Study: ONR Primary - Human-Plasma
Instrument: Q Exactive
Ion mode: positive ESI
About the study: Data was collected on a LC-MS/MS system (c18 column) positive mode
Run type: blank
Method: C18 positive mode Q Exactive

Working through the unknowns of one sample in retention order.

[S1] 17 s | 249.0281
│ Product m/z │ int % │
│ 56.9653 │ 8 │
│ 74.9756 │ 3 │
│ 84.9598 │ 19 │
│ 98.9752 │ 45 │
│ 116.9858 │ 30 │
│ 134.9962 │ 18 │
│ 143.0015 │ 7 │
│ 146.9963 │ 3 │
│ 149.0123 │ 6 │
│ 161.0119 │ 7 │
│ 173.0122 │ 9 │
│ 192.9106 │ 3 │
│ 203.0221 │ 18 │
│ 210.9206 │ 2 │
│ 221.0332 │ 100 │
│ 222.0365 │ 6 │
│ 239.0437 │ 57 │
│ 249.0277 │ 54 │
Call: Probably not a sample metabolite as such: calcium adduct ion, CaC7H13O7+. Estimated probability 0.95.

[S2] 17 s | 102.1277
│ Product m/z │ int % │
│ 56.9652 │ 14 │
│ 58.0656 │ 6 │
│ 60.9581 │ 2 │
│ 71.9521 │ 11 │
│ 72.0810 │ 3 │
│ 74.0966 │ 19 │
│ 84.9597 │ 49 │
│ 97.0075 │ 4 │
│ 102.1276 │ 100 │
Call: Ion formula C6H16N+; adduct and structure open.

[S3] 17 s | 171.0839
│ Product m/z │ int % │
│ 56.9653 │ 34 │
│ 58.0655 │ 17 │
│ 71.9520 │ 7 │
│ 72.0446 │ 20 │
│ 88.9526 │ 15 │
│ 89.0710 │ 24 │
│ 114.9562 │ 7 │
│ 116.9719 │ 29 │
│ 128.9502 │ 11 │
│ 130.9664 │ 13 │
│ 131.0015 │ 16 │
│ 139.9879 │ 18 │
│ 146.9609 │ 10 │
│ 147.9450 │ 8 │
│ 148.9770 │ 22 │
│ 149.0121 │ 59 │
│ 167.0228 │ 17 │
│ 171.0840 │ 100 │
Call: Unknown.

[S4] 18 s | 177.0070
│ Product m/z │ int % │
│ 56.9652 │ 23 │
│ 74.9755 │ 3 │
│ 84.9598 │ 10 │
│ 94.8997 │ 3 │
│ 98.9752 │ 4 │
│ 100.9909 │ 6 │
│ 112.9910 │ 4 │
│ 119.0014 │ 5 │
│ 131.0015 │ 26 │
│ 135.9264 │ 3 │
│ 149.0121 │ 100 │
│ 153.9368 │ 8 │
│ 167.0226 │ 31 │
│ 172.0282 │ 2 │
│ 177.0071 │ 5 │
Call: Probably not a sample metabolite as such: calcium adduct ion, CaC4H9O5+. Estimated probability 0.97.

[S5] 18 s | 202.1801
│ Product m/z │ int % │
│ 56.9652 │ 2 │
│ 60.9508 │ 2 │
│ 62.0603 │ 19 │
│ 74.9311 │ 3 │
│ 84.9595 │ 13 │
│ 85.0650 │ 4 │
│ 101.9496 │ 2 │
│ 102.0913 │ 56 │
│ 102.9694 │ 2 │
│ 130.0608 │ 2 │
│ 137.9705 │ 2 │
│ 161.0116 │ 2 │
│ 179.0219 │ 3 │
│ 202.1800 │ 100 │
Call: [M+H]+ of C11H23NO2; best candidate, uncertain: 4-Hydroxy-1-(2-hydroxyethyl)-2,2,6,6-tetramethylpiperidine, CC1(C)CC(O)CC(C)(C)N1CCO. This scan alone may not settle the call. Estimated probability 0.65.
Structure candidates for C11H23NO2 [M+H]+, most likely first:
- 4-Hydroxy-1-(2-hydroxyethyl)-2,2,6,6-tetramethylpiperidine, CC1(C)CC(O)CC(C)(C)N1CCO: 0.65
- something else: 0.35
Assigned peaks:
- 202.1800 C11H24NO2+ precursor
- 102.0913 C5H12NO+ (loss of C6H12O)
- 85.0650 C5H9O+ (loss of C6H15NO)
- 62.0603 C2H8NO+ (loss of C9H16O)

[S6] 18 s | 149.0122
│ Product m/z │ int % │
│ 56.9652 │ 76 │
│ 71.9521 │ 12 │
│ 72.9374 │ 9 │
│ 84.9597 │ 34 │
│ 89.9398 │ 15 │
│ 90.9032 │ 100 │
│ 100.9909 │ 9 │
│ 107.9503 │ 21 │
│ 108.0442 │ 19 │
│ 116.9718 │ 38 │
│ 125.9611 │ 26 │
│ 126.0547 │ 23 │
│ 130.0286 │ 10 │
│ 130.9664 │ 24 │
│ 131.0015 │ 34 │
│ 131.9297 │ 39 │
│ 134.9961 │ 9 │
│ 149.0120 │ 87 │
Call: Reads as inorganic or metal-containing ion. Estimated probability 0.80.

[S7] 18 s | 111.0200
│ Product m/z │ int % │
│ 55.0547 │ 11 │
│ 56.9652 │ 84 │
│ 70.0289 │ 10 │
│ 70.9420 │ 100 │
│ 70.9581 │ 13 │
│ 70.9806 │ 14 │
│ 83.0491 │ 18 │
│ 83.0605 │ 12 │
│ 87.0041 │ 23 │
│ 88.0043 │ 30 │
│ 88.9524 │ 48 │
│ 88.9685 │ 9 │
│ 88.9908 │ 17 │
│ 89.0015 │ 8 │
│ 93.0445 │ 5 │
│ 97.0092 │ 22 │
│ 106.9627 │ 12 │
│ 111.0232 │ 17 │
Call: No confident match or formula.

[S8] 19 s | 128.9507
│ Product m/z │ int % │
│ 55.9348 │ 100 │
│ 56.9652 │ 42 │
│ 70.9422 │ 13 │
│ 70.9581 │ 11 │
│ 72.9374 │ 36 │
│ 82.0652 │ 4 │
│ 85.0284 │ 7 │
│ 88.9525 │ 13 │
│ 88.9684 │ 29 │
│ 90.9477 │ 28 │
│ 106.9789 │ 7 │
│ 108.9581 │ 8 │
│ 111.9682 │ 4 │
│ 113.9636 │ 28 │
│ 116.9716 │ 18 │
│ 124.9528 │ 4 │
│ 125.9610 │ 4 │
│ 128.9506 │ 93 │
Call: Reads as inorganic or metal-containing ion. Estimated probability 0.80.

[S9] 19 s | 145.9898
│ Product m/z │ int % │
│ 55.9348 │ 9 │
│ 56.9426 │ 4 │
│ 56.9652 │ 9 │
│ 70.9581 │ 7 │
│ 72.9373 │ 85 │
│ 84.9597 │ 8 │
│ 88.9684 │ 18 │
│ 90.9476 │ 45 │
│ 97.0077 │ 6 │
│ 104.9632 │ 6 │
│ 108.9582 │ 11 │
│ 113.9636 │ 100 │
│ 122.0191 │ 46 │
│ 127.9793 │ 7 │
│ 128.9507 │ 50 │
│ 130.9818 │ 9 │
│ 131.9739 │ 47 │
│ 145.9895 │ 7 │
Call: Reads as inorganic or metal-containing ion. Estimated probability 0.80.

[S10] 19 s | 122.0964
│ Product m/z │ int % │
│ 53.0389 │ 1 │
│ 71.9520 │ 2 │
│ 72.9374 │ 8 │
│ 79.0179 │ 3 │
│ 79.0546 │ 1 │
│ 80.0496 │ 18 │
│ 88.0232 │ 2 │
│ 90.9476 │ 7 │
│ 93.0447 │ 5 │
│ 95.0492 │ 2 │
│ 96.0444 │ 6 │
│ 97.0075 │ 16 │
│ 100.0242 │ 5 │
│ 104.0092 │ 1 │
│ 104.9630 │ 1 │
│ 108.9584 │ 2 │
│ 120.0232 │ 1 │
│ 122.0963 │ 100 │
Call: Best ion formula, uncertain: C8H12N+.

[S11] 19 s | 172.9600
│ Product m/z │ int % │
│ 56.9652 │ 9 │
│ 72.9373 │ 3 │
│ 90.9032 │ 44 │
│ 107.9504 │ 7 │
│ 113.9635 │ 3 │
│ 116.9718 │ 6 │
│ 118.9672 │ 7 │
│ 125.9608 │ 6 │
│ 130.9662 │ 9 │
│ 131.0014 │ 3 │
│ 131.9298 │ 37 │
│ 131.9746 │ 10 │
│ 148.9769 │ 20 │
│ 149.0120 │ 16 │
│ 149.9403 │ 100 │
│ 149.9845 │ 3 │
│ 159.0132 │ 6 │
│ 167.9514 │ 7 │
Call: Reads as inorganic or metal-containing ion. Estimated probability 0.80.

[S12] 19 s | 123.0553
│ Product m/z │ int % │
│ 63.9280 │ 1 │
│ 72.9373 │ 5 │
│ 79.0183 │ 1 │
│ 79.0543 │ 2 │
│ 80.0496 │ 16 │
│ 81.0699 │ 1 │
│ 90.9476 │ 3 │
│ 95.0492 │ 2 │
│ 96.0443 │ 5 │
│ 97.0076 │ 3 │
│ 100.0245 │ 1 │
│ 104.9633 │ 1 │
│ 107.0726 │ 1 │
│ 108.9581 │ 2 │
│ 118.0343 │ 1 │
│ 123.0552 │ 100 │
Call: [M+H]+ of C6H6N2O, probably Nicotinamide, NC(=O)c1cccnc1. Class: Pyridines and derivatives. Estimated probability 0.85.
Structure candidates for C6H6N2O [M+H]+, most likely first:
- Nicotinamide, NC(=O)c1cccnc1: 0.85
- Isonicotinamide, NC(=O)c1ccncc1: 0.05
- something else: 0.10
Assigned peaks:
- 123.0552 C6H7N2O+ precursor
- 96.0443 C5H6NO+ (loss of HCN)
- 80.0496 C5H6N+ (loss of HNCO)

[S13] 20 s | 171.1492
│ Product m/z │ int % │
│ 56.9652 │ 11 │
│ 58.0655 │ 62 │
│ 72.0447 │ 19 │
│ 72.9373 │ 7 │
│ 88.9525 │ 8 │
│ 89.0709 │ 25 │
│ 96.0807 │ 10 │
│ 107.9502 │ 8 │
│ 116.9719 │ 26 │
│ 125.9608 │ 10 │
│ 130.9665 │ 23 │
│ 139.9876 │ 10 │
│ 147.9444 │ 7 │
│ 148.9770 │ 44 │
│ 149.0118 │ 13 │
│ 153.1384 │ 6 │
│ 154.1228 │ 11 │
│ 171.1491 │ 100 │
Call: Likely formula C9H18N2O ([M+H]+, ion C9H19N2O+).

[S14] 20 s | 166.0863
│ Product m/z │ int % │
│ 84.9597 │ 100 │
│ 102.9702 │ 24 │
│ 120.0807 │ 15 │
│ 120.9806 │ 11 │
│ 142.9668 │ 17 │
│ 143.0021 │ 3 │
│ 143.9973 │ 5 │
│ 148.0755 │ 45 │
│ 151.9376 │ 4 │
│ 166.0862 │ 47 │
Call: Best ion formula, uncertain: C9H12NO2+. Some main peaks are unassigned, so the spectrum may be mixed.

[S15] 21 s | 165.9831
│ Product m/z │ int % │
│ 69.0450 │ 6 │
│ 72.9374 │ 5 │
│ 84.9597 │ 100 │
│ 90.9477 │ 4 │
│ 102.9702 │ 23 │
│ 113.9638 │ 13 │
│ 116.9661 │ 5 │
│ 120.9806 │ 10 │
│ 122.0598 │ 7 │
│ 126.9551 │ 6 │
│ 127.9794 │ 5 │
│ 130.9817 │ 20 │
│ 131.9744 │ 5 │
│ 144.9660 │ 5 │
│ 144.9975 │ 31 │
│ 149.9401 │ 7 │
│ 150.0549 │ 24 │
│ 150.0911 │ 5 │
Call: Reads as inorganic or metal-containing ion. Estimated probability 0.80.

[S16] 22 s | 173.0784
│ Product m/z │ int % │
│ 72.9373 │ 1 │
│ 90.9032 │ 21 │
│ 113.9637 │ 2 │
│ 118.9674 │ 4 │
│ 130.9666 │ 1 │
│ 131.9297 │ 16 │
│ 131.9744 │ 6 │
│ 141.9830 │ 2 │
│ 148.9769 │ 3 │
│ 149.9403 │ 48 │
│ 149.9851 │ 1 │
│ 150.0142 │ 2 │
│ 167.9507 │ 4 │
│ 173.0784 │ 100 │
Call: Reads as inorganic or metal-containing ion. Estimated probability 0.80.

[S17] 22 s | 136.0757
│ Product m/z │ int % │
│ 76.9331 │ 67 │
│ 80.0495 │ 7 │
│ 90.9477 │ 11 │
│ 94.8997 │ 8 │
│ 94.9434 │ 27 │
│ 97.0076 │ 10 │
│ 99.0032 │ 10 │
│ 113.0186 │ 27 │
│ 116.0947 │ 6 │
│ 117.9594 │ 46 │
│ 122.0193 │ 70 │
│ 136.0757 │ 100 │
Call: Ion formula C8H10NO+; adduct and structure open. This scan alone may not settle the call.

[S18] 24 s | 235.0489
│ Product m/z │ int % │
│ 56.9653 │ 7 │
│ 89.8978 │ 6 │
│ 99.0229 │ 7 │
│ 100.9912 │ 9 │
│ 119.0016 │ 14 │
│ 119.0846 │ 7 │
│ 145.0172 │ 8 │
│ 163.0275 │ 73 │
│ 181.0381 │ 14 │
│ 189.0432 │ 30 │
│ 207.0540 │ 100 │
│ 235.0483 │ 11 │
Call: Reads as metal adduct ion. Estimated probability 0.90.

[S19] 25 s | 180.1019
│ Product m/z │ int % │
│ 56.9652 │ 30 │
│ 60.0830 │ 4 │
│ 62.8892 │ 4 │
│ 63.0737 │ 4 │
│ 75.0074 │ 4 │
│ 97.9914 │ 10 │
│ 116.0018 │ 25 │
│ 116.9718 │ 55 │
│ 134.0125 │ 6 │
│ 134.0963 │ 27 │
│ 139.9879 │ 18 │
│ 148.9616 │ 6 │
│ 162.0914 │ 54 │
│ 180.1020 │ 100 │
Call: Ion formula C10H14NO2+; adduct and structure open.

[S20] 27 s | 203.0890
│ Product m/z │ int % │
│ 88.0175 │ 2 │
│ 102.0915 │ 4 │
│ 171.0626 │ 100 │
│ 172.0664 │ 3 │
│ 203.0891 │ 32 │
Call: Best ion formula, uncertain: C7H16NaO5+. Estimated probability 0.80.
Structure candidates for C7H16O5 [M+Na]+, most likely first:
- COC(CC(O)C(O)CO)OC (in silico): 0.11
- something else: 0.89
Assigned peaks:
- 203.0891 C7H16NaO5+ precursor
- 171.0626 C6H12NaO4+ (loss of CH4O)

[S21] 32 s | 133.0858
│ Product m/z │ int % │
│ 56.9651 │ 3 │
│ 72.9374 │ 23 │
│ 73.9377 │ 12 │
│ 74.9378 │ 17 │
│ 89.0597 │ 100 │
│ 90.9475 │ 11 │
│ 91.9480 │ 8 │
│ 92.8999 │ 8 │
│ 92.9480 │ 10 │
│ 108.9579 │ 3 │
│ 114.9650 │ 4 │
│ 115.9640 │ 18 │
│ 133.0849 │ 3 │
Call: [M+H]+ of C6H12O3; best candidate, uncertain: Paraldehyde, CC1OC(C)OC(C)O1. Estimated probability 0.56.
Structure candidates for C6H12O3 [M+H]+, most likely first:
- Paraldehyde, CC1OC(C)OC(C)O1: 0.56
- 9-Crown-3, C1COCCOCCO1: 0.19
- something else: 0.25
Assigned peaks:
- 133.0849 C6H13O3+ precursor
- 89.0597 C4H9O2+ (loss of C2H4O)

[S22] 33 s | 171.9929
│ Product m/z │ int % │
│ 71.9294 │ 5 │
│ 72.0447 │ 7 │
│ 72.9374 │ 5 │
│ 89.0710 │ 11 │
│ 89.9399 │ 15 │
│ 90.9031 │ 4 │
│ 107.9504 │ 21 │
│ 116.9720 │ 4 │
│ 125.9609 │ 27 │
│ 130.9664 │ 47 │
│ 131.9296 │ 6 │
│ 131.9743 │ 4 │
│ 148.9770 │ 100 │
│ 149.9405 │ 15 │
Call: Reads as inorganic or metal-containing ion. Estimated probability 0.80.

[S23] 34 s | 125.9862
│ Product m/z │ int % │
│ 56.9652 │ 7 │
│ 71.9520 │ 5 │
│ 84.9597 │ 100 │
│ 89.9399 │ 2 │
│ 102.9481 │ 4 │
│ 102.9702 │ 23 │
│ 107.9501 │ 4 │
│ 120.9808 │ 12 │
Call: Probably not a sample metabolite as such: calcium adduct ion, CaC3H4NO2+. Estimated probability 0.65.

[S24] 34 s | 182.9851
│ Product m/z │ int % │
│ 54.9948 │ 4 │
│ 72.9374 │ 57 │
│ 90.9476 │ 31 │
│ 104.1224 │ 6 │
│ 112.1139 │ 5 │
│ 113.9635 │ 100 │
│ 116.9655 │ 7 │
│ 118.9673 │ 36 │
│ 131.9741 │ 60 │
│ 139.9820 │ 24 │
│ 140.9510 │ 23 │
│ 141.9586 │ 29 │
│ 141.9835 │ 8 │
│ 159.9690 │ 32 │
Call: Reads as inorganic or metal-containing ion. Estimated probability 0.80.

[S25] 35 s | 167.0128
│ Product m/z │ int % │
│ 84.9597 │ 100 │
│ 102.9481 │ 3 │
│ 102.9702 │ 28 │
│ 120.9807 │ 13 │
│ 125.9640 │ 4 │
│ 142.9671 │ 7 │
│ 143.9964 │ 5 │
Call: Reads as inorganic or metal-containing ion. Estimated probability 0.80.
